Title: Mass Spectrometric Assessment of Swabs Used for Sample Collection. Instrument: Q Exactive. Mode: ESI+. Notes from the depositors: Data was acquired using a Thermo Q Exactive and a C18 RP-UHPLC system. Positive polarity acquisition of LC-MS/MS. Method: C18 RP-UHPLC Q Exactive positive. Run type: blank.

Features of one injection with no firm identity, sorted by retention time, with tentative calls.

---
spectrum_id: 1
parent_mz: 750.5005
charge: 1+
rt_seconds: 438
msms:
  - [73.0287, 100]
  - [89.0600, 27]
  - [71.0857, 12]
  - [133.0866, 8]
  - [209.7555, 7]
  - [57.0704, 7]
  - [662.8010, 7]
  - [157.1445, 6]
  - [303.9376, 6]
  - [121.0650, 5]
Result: C38H72NO13+; most likely C38H68O13 as [M+NH4]+. No structure assigned. (p = 0.82).
Possible structures for C38H68O13 [M+NH4]+ (probability): 0.13 CCCCCCCCCc1ccc(OCCOCCOCCOCCOCCOCCOCCOCCOCCOCCOCCC(=O)O)cc1 | 0.10 CCCCCCCCCc1ccc(OCCOCCOCCOCCOCCOCCOCCOCCOCCOCCOCC(=O)OC)cc1 | 0.10 CCCCCCCCCc1ccc(OCCOCCOCCOCCOCCOCCOCCOCCOCCOCCOCCOC=O)cc1 (in silico) | 0.67 something else
Annotated peaks: 133.0866: C6H13O3+ | 121.0650: C8H9O+ | 89.0600: C4H9O2+ | 73.0287: C3H5O2+ | 71.0857: C5H11+ | 57.0704: C4H9+

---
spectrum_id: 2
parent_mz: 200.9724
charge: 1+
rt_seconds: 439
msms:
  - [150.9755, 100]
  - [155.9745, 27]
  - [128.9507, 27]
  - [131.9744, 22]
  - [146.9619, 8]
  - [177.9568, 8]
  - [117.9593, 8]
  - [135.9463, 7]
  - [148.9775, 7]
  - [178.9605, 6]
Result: Likely inorganic or metal-containing ion. (p = 0.80)

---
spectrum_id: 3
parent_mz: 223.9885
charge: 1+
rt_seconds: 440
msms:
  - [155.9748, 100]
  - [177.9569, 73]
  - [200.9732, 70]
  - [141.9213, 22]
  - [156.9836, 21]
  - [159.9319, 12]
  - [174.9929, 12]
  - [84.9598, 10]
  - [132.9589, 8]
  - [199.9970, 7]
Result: Likely inorganic or metal-containing ion. (p = 0.80)

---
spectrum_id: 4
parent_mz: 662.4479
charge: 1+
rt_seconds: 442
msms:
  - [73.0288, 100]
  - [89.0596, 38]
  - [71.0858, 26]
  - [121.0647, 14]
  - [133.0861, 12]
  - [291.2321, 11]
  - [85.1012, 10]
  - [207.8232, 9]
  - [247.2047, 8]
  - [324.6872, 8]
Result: C34H64NO11+; most likely C34H60O11 as [M+NH4]+. No structure assigned. (p = 0.89).
Possible structures for C34H60O11 [M+NH4]+ (probability): 0.14 CCCCCCCCCc1ccc(OCCOCCOCCOCCOCCOCCOCCOCCOCCOC=O)cc1 (in silico) | 0.13 CCCCCCCCCc1ccc(OCCOCCOCCOCCOCCOCCOCCOCCOCCC(=O)O)cc1 | 0.05 CCCCCCCCCc1ccc(OCCOCCOCCOCCOCCOCCOCCOCCOCC(=O)OC)cc1 | 0.68 something else
Annotated peaks: 291.2321: C19H31O2+ | 247.2047: C17H27O+ | 133.0861: C6H13O3+ | 121.0647: C8H9O+ | 89.0596: C4H9O2+ | 85.1012: C6H13+ | 73.0288: C3H5O2+ | 71.0858: C5H11+

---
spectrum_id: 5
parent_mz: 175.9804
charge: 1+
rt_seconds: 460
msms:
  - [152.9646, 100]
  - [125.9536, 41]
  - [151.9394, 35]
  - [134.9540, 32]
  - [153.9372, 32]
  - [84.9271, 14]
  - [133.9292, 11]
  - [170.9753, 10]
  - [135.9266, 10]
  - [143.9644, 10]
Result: Likely inorganic or metal-containing ion. (p = 0.80)

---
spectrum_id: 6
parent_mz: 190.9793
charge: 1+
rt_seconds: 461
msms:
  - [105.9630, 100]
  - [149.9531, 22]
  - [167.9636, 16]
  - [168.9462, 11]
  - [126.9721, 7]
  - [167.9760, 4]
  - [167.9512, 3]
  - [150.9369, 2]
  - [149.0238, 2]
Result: Likely inorganic or metal-containing ion. (p = 0.80)

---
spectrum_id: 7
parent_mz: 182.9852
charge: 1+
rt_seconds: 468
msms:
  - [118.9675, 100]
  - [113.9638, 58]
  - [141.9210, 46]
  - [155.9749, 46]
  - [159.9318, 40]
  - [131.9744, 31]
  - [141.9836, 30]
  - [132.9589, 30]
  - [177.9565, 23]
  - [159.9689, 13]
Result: Likely inorganic or metal-containing ion. (p = 0.80)

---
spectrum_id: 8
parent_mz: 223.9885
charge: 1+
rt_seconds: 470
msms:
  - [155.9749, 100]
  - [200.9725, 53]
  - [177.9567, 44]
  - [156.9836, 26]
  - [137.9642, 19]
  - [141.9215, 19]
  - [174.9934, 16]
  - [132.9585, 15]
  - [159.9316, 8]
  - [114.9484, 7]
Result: Likely inorganic or metal-containing ion. (p = 0.80)

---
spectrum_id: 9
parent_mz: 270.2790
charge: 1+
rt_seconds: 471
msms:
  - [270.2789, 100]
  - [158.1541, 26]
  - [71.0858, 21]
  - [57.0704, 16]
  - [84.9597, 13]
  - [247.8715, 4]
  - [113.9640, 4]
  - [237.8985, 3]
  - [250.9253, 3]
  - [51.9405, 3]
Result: C17H36NO+; most likely C17H35NO as [M+H]+. No structure assigned. A better scan would help confirm this. (p = 0.86).
Possible structures for C17H35NO [M+H]+ (probability): 0.18 N-propyltetradecanamide, CCCCCCCCCCCCCC(=O)NCCC | 0.14 N-dodecylpentanamide, CCCCCCCCCCCCNC(=O)CCCC | 0.06 Capsi-amide, CC(=O)NCCCCCCCCCCCCC(C)C | 0.62 something else
Annotated peaks: 270.2789: C17H36NO+ (precursor) | 158.1541: C9H20NO+ (loss of C8H16) | 71.0858: C5H11+ (loss of C12H25NO) | 57.0704: C4H9+

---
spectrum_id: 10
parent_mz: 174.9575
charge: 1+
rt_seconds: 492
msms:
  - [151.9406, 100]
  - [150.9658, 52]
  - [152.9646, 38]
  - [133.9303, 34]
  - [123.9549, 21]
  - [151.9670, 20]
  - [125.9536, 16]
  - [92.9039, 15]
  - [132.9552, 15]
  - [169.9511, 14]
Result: Likely inorganic or metal-containing ion. (p = 0.80)

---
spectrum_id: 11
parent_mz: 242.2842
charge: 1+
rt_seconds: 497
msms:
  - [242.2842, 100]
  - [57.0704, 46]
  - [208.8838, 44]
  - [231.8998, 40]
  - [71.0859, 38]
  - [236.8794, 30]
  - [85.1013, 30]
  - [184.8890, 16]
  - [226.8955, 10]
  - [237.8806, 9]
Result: Composition C16H36N+; not identified further.

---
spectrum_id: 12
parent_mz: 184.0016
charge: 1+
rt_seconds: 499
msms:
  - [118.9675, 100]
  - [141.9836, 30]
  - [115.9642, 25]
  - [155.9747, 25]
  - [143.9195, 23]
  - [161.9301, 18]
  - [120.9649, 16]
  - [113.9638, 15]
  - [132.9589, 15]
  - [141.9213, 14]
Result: Likely inorganic or metal-containing ion. (p = 0.80)

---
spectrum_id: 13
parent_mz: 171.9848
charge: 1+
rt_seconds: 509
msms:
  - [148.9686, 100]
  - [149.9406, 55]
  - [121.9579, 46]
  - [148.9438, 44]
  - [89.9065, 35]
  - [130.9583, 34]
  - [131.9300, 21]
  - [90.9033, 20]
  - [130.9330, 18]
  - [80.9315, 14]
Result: Likely inorganic or metal-containing ion. (p = 0.80)

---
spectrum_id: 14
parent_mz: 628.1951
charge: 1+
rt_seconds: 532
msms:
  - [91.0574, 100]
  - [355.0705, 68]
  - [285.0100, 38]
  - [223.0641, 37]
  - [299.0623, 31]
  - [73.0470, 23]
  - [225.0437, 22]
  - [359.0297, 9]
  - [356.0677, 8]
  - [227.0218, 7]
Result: Likely siloxane background ion. (p = 0.95)

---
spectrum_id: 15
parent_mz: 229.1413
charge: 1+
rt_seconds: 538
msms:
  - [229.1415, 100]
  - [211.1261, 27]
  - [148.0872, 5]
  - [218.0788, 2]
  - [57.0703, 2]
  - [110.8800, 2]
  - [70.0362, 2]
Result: Formula: undetermined. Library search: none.

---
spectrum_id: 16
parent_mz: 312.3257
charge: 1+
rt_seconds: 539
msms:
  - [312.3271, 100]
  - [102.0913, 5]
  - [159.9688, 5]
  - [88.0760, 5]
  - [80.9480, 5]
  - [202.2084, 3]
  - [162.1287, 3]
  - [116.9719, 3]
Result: C20H42NO+; most likely C20H41NO as [M+H]+. No structure assigned.

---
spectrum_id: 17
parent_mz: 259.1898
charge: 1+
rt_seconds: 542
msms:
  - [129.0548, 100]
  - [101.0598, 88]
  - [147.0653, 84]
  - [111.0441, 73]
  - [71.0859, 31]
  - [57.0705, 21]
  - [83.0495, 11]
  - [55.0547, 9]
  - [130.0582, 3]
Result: [M+H]+ of C14H26O4; probably Mono(2-ethylhexyl) adipate, CCCCC(CC)COC(=O)CCCCC(=O)O or a near isomer. (p = 0.83).
Possible structures for C14H26O4 [M+H]+ (probability): 0.40 Mono(2-ethylhexyl) adipate, CCCCC(CC)COC(=O)CCCCC(=O)O | 0.04 Diisobutyl adipate, CC(C)COC(=O)CCCCC(=O)OCC(C)C | 0.56 something else
Annotated peaks: 147.0653: C6H11O4+ (loss of C8H16) | 129.0548: C6H9O3+ (loss of C8H18O) | 111.0441: C6H7O2+ (loss of C8H20O2) | 101.0598: C5H9O2+ (loss of C9H18O2) | 83.0495: C5H7O+ (loss of C9H20O3) | 71.0859: C5H11+ (loss of C9H16O4) | 57.0705: C4H9+ | 55.0547: C4H7+

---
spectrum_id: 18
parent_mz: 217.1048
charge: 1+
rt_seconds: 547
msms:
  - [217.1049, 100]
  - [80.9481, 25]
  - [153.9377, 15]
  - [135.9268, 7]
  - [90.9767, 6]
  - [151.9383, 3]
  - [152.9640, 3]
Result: Likely inorganic or metal-containing ion. (p = 0.80)

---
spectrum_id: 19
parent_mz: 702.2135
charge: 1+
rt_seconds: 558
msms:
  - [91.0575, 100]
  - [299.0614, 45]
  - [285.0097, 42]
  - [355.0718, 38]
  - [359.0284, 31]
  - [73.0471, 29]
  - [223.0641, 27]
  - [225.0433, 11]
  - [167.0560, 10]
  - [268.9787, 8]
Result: Likely siloxane background ion. (p = 0.95)
